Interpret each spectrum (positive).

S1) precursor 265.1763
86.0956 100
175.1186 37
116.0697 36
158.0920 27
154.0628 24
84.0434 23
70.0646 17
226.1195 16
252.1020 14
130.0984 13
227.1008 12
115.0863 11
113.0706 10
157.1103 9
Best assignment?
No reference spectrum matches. No formula scored well. By mass alone: 116.0697 C5H10NO2+, 115.0863 C5H11N2O+, 86.0956 C5H12N+, 70.0646 C4H8N+. Commonly read as 86.0956 (leucine or isoleucine immonium), 70.0646 (proline immonium), though other structures fit. Retention time: 135 s.

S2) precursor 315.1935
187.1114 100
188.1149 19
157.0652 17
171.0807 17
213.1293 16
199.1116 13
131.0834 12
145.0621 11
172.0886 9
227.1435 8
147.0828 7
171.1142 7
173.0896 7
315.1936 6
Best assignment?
Best ion formula, uncertain: C18H28NaO3+. This ion alone may not settle the call. Retention time: 383 s.
Peak assignments: 145.0621 C8H10NaO+ | 157.0652 C11H9O+ | 171.0807 C12H11O+ | 187.1114 C13H15O+ | 315.1936 C18H28NaO3+ precursor

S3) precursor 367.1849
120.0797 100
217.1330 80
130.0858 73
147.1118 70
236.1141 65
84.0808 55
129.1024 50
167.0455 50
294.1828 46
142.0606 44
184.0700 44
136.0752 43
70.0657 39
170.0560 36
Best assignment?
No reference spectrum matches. No formula scored well. By mass alone: 147.1118 C6H15N2O2+, 142.0606 C5H8N3O2+, 136.0752 C8H10NO+, 130.0858 C6H12NO2+, 129.1024 C6H13N2O+, 120.0797 C8H10N+, 84.0808 C5H10N+, 70.0657 C4H8N+. Commonly read as 136.0752 (tyrosine immonium), 120.0797 (phenylalanine immonium), 84.0808 (lysine or pipecolate immonium), though other structures fit. Retention time: 153 s.

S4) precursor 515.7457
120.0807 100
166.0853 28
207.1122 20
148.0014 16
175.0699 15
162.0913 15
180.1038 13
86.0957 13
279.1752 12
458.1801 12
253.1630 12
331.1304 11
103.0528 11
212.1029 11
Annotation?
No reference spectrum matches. No formula scored well. By mass alone: 120.0807 C8H10N+, 86.0957 C5H12N+. Commonly read as 120.0807 (phenylalanine immonium), though other structures fit. Retention time: 238 s.

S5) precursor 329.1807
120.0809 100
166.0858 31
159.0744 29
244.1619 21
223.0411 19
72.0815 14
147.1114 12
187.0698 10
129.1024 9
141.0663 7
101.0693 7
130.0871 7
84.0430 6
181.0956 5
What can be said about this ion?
C14H25N4O5+; most likely C14H24N4O5 as [M+H]+. No structure assigned. This scan alone may not settle the call. Retention time: 44 s.
Peak assignments: 72.0815 C4H10N+ | 120.0809 C8H10N+ | 129.1024 C6H13N2O+ | 141.0663 C6H9N2O2+ | 147.1114 C6H15N2O2+ | 166.0858 C9H12NO2+ | 187.0698 C7H11N2O4+
Chance of each structure for C14H24N4O5 [M+H]+: CC(C)C(NC(=O)CNC(=O)C1CCCN1)C(=O)NCC(=O)O (in silico) (18%) | something else (82%)

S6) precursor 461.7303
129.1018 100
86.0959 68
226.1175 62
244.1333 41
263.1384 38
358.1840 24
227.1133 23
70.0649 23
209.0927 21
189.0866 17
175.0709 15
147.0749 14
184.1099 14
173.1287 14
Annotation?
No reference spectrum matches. No formula scored well. By mass alone: 129.1018 C6H13N2O+, 86.0959 C5H12N+, 70.0649 C4H8N+. Commonly read as 86.0959 (leucine or isoleucine immonium), 70.0649 (proline immonium), though other structures fit. Retention time: 177 s.

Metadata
Organism: Acinonyx jubatus
Acquired on: maXis
Method: C18 positive ESI maXis
Health: healthy
Material: feces
Treatment: original diet (Special Beef)
Study: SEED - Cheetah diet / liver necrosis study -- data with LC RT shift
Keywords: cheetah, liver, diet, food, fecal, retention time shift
